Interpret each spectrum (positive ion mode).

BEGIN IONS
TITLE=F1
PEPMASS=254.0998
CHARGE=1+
254.0997 182 C10H17NNaO5+ (precursor)
194.0794 31
186.1124 130 C9H16NO3+ (CHNaO2 lost)
172.0968 999 C8H14NO3+ (C2H3NaO2 lost)
101.0596 125 C5H9O2+
87.0441 646 C4H7O2+
END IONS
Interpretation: [M+Na]+ of C10H17NO5; best candidate, uncertain: 2-[acetyl(2-acetyloxyethyl)amino]ethyl acetate, CC(=O)OCCN(CCOC(C)=O)C(C)=O. It comes off at 295 s.
Candidates for C10H17NO5 [M+Na]+, with the chance of each: 0.65 2-[acetyl(2-acetyloxyethyl)amino]ethyl acetate, CC(=O)OCCN(CCOC(C)=O)C(C)=O; 0.35 other

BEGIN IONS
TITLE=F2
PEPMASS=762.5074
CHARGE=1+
762.5012 300 C41H74NNaO8P+ (precursor)
719.4586 70 C39H69NaO8P+ (C2H5N lost)
621.4844 440 C39H66NaO4+
611.5642 75
573.4884 999
522.1892 72
514.1613 78
428.2262 61
312.0498 65
277.0969 63 C13H19NaO3P+
224.2503 59
206.8763 56
186.0781 94
185.0766 82
184.0738 668
164.0085 667 C2H8NNaO4P+
121.1009 80 C9H13+
120.9737 63
120.9662 489
109.1011 98 C8H13+
95.0854 289 C7H11+
93.1012 50
81.0700 97 C6H9+
79.0543 112 C6H7+
END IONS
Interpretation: Composition C41H74NNaO8P+; not identified further. A better scan would help confirm this. It comes off at 296 s.

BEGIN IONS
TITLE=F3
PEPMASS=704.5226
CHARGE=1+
590.6711 39
575.5028 999 C37H67O4+
455.1539 38
410.2299 41 C18H37NO7P+
170.8514 38
123.1166 52 C9H15+
109.1010 88 C8H13+
95.0855 149 C7H11+
93.0699 48 C7H9+
91.9297 43
83.0857 81 C6H11+
81.0702 171 C6H9+
END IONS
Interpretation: [M+NH4]+ of C38H71O8P; a weak lead is CCCCCC=CCC=CCCCCCCCC(=O)OC(COC(=O)CCCCCCCCCCCCCCC)COP(=O)(O)OC or something close to it. Likely class: Glycerophospholipids. It comes off at 296 s.
Candidates for C38H71O8P [M+NH4]+, with the chance of each: 0.53 CCCCCC=CCC=CCCCCCCCC(=O)OC(COC(=O)CCCCCCCCCCCCCCC)COP(=O)(O)OC; 0.04 CCCCCC=CCC=CCCCCCCCC(=O)OCC(COP(=O)(O)OC)OC(=O)CCCCCCCCCCCCCCC (in silico); 0.03 CCCCCC=CCCCCCCCC(=O)OCC(COP(=O)(O)OC)OC(=O)CCCCCCCC=CCCCCCCCCC; 0.40 other

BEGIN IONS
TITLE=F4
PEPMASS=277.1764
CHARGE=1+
277.1782 148 C12H25N2O5+ (precursor)
259.1707 30
232.1187 43 C10H18NO5+ (C2H7N lost)
172.0969 999 C8H14NO3+
158.0803 36
147.8226 29
87.0442 579 C4H7O2+
END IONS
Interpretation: Tentative composition C12H25N2O5+. It comes off at 296 s.

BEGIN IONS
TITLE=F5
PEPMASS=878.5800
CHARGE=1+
723.5398 85 C42H75O9+
671.1034 60
601.5132 112
575.5034 999 C37H67O4+
327.7328 65
286.9896 59
279.7520 52
236.9622 68
220.0365 106 C7H11NO5P+
95.0855 216 C7H11+
93.0695 55 C7H9+
90.9347 42
81.0700 254 C6H9+
END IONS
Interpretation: [M+H]+ of C45H84NO13P; a weak lead is CCCCCC=CCC=CCCCCCCCC(=O)OC(COC(=O)CCCCCCCCCCCCCCC)COP(=O)(O)OCCNCC1(O)OCC(O)C(O)C1O or something close to it. A better scan would help confirm this. It comes off at 297 s.
Candidates for C45H84NO13P [M+H]+, with the chance of each: 0.57 CCCCCC=CCC=CCCCCCCCC(=O)OC(COC(=O)CCCCCCCCCCCCCCC)COP(=O)(O)OCCNCC1(O)OCC(O)C(O)C1O; 0.43 other

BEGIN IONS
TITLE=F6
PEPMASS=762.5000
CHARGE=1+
762.5045 232 C41H74NNaO8P+ (precursor)
719.4556 205
621.4839 322 C39H66NaO4+
599.4981 86
573.4871 999
457.2355 43
439.2184 52
404.1122 48
313.2704 46
194.1815 42
186.0779 100
185.0762 103
184.0734 726
174.9828 38
164.0081 617 C2H8NNaO4P+
139.8531 41
135.1163 37
120.9663 487
109.1009 201 C8H13+
107.0855 69 C8H11+
95.0856 247 C7H11+
93.0699 63 C7H9+
86.0964 72 C5H12N+
81.0700 292 C6H9+
79.0542 86 C6H7+
END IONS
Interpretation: Tentative composition C41H74NNaO8P+. A better scan would help confirm this. It comes off at 298 s.

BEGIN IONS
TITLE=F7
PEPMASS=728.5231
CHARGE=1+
599.5035 999 C39H67O4+
337.2733 25
263.2370 74 C18H31O+
245.2269 22
175.1481 32
169.0260 71 C4H10O5P+
163.1480 25
161.1326 46 C12H17+
149.1324 25
147.1171 41 C11H15+
137.1324 28
135.1169 44 C10H15+
133.1010 54 C10H13+
123.1169 68 C9H15+
121.1011 64 C9H13+
119.0855 35
112.9997 34
109.1012 112 C8H13+
107.0855 60 C8H11+
105.0698 30
97.1015 38
95.0855 265 C7H11+
93.0700 94 C7H9+
91.0541 37
83.0856 61 C6H11+
81.0700 330 C6H9+
79.0544 86 C6H7+
END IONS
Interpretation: [M+NH4]+ of C40H71O8P; probably CCCCCC=CCC=CCCCCCCCC(=O)OCC(COP(=O)(O)OC)OC(=O)CCCCCCCC=CCC=CCCCCC or a near isomer. It comes off at 298 s.
Candidates for C40H71O8P [M+NH4]+, with the chance of each: 0.74 CCCCCC=CCC=CCCCCCCCC(=O)OCC(COP(=O)(O)OC)OC(=O)CCCCCCCC=CCC=CCCCCC; 0.03 CCC=CCC=CCC=CCCCCCCCCCC(=O)OC(COC(=O)CCCCCCCC=CCCCCCC)COP(=O)(O)OC; 0.23 other

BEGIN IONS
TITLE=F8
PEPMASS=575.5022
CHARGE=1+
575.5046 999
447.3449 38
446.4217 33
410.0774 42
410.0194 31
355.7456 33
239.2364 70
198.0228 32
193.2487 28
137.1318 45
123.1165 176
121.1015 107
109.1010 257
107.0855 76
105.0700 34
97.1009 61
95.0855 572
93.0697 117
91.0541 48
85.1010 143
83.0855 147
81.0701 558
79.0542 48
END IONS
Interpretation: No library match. Formula candidates: C37H67O4+ (88% of fragment height). Under C37H67O4+: fragments: 447.3449 C28H47O4+, 239.2364 C16H31O+, 137.1318 C10H17+, 123.1165 C9H15+, 121.1015 C9H13+, 109.1010 C8H13+, 107.0855 C8H11+, 105.0700 C8H9+, 97.1009 C7H13+, 95.0855 C7H11+, 93.0697 C7H9+, 91.0541 C7H7+, 85.1010 C6H13+, 83.0855 C6H11+, 81.0701 C6H9+, 79.0542 C6H7+. It comes off at 299 s.

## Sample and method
Mass spectrometer: Q-Exactive
Study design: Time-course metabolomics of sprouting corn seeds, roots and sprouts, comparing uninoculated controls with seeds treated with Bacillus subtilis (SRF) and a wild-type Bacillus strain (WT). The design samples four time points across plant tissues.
Sample: run type: blank
Study: Corn Time Laps II
Accession: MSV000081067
